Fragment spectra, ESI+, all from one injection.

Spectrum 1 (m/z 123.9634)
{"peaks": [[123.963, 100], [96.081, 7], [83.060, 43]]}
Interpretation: Likely inorganic or metal-containing ion. This scan alone may not settle the call. (p = 0.71). Retention time: 610 s.

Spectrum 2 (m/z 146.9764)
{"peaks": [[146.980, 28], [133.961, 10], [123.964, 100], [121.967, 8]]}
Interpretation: Likely inorganic or metal-containing ion. (p = 0.80). Retention time: 614 s.

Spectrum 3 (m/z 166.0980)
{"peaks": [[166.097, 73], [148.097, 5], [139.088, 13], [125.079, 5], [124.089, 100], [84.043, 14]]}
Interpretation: Best ion formula, uncertain: C8H12N3O+. This scan alone may not settle the call. Retention time: 617 s.

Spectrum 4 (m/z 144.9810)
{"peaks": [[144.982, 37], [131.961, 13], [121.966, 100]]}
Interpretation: Likely inorganic or metal-containing ion. (p = 0.80). Retention time: 619 s.

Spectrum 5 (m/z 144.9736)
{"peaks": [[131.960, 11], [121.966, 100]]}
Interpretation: Likely inorganic or metal-containing ion. (p = 0.80). Retention time: 623 s.

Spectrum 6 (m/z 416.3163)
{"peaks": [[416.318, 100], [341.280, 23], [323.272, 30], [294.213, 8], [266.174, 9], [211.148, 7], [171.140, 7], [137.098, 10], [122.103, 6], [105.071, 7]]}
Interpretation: Composition C26H42NO3+; not identified further. This scan alone may not settle the call. Retention time: 625 s.

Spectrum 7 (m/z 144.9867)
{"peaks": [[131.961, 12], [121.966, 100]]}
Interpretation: Likely inorganic or metal-containing ion. (p = 0.80). Retention time: 627 s.

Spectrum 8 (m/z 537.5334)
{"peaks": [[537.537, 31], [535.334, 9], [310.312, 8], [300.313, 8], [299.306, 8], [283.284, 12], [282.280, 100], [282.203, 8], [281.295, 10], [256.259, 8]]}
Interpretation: Composition C34H69N2O2+; not identified further. This scan alone may not settle the call. Retention time: 629 s.

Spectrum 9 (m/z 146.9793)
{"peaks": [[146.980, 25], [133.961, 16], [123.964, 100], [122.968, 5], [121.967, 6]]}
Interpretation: Likely inorganic or metal-containing ion. (p = 0.80). Retention time: 629 s.

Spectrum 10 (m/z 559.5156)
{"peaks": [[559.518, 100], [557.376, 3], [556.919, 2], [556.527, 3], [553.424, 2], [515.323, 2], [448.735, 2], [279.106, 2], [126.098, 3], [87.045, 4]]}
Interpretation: Best ion formula, uncertain: C34H68N2NaO2+. This ion alone may not settle the call. Retention time: 630 s.

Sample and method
Organism or sample type: Homo sapiens
Instrument: maXis
Study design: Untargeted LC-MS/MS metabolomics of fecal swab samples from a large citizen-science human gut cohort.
Clinical group: healthy
Material: feces
Extract: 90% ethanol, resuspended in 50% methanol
Data set: AmericanGut3K dataset
Keywords: Fecal
